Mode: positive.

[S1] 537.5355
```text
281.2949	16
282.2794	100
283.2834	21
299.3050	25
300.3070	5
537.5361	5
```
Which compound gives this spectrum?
Tentatively N-[2-(hexadecanoylamino)ethyl]hexadecanamide, CCCCCCCCCCCCCCCC(=O)NCCNC(=O)CCCCCCCCCCCCCCC or a related isomer (C34H68N2O2, [M+H]+). Likely class: Fatty Acyls. Observed at 717 s.
Annotated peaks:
  281.2949: C18H37N2+
  282.2794: C18H36NO+
  299.3050: C18H39N2O+
  537.5361: C34H69N2O2+ precursor
Ranked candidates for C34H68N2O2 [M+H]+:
  N-[2-(hexadecanoylamino)ethyl]hexadecanamide, CCCCCCCCCCCCCCCC(=O)NCCNC(=O)CCCCCCCCCCCCCCC: 0.68
  something else: 0.32

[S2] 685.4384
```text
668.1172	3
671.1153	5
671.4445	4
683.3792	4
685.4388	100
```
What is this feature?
Composition C42H63NaO4P+; not identified further. Another ion of the same compound would help confirm this. Observed at 715 s.

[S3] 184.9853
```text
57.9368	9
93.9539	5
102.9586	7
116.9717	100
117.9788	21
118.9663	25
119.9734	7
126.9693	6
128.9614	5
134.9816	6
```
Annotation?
Likely inorganic or metal-containing ion. Observed at 727 s.

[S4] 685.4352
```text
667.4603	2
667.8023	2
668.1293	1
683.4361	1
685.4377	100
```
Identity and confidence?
Composition C42H63NaO4P+; not identified further. Another ion of the same compound would help confirm this. Observed at 708 s.

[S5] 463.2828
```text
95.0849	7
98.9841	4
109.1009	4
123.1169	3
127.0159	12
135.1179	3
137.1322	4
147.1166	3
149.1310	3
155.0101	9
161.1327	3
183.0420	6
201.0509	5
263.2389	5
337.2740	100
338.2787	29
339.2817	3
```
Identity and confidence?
Tentatively CCCCCC=CCC=CCCCCCCCC(=O)OCC(O)COP(=O)(O)OCC or a related isomer (C23H43O7P, [M+H]+). Likely class: Glycerophospholipids. Observed at 452 s.
Annotated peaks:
  95.0849: C7H11+
  98.9841: H4O4P+
  109.1009: C8H13+
  127.0159: C2H8O4P+
  137.1322: C10H17+
  155.0101: C3H8O5P+
  183.0420: C5H12O5P+
  201.0509: C5H14O6P+
  337.2740: C21H37O3+
Ranked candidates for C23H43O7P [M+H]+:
  CCCCCC=CCC=CCCCCCCCC(=O)OCC(O)COP(=O)(O)OCC: 0.41
  CCCCCC=CCC=CCCCCCCCC(=O)OC(CO)COP(=O)(O)OCC (in silico): 0.05
  something else: 0.54

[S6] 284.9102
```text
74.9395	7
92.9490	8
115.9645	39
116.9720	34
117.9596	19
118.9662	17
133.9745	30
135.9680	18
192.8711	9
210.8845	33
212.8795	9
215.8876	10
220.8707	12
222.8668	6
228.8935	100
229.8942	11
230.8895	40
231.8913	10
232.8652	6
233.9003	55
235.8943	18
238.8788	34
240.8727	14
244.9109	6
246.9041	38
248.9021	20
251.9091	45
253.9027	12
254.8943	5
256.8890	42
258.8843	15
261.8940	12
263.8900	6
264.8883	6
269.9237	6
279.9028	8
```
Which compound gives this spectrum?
Likely inorganic or metal-containing ion. Observed at 667 s.

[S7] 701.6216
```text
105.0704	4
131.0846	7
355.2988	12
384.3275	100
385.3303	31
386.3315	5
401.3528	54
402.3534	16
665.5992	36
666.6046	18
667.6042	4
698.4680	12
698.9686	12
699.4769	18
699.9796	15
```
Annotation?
Best ion formula, uncertain: C44H81N2O4+. Likely class: Fatty Acyls. Observed at 578 s.
Annotated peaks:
  105.0704: C8H9+
  131.0846: C10H11+
  355.2988: C25H39O+
  384.3275: C26H42NO+
  401.3528: C26H45N2O+
  665.5992: C44H77N2O2+ loss of 2 H2O
Ranked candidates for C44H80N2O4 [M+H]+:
  CCCCCCC(O)CCCCCCCCCCC(=O)NCc1cccc(CNC(=O)CCCCCCCCCCC(O)CCCCCC)c1: 0.28
  CCCCCCC(O)CCCCCCCCCCC(=O)NCc1ccc(CNC(=O)CCCCCCCCCCC(O)CCCCCC)cc1: 0.17
  CCCCCCCC(O)CCCCCCCCCC(=O)NCc1cccc(CNC(=O)CCCCCCCCCC(O)CCCCCCC)c1: 0.03
  something else: 0.52

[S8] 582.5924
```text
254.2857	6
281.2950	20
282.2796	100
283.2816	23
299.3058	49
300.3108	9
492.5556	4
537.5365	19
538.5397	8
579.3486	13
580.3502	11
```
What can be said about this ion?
[M+NH4]+ of C36H72N2O2; probably N-[2-(hexadecanoylamino)ethyl]octadecanamide, CCCCCCCCCCCCCCCCCC(=O)NCCNC(=O)CCCCCCCCCCCCCCC or a near isomer. Observed at 719 s.
Annotated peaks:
  281.2950: C18H37N2+
  282.2796: C18H36NO+
  299.3058: C18H39N2O+
  537.5365: C34H69N2O2+ loss of C2H7N
Ranked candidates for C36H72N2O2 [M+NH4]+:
  N-[2-(hexadecanoylamino)ethyl]octadecanamide, CCCCCCCCCCCCCCCCCC(=O)NCCNC(=O)CCCCCCCCCCCCCCC: 0.70
  something else: 0.30

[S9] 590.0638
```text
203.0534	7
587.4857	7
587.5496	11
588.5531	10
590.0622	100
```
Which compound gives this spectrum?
Likely inorganic or metal-containing ion. This scan alone may not settle the call. Observed at 644 s.

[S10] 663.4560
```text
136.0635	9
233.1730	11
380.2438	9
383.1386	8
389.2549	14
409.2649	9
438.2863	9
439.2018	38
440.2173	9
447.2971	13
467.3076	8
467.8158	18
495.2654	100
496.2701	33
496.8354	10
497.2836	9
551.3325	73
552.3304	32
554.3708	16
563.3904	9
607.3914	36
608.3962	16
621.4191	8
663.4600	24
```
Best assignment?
[M+H]+ of C42H63O4P, probably Tris(2,4-di-tert-butylphenyl)phosphate, CC(C)(C)c1ccc(OP(=O)(Oc2ccc(C(C)(C)C)cc2C(C)(C)C)Oc2ccc(C(C)(C)C)cc2C(C)(C)C)c(C(C)(C)C)c1. Observed at 712 s.

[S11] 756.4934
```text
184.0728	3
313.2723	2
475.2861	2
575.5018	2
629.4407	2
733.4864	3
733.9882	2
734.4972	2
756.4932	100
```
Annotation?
A weak lead: LPC 36:10, C44H70NO7P, [M+H]+. Observed at 618 s.

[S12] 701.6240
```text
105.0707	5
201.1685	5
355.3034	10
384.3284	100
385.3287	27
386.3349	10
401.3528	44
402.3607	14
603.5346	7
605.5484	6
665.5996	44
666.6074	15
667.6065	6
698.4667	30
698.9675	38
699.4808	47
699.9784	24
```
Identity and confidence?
Best ion formula, uncertain: C44H81N2O4+. Observed at 579 s.

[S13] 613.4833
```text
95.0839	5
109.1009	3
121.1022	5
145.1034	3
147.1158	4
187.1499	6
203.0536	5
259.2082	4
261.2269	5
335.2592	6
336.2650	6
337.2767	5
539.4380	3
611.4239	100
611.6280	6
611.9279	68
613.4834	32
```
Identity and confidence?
Composition C39H65O5+; not identified further. This scan alone may not settle the call. Much of the strong signal is not assigned to this ion. Observed at 613 s.

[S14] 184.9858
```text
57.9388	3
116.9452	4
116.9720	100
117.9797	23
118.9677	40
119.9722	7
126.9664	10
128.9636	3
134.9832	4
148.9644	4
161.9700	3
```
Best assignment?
Likely inorganic or metal-containing ion. Observed at 685 s.

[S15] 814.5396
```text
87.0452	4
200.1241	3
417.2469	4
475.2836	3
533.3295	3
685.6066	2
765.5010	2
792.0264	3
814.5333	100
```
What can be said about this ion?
Best ion formula, uncertain: C47H77NO8P+. This scan alone may not settle the call. Observed at 636 s.

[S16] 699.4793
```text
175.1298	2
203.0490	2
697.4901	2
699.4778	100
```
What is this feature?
Best ion formula, uncertain: C40H68NaO8+. Observed at 571 s.

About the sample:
Source given for the study: food metagenome
Acquired on: maXis
Material: food
Method: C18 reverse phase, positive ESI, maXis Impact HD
Data set: GFOP - Food - Plate1-26;28
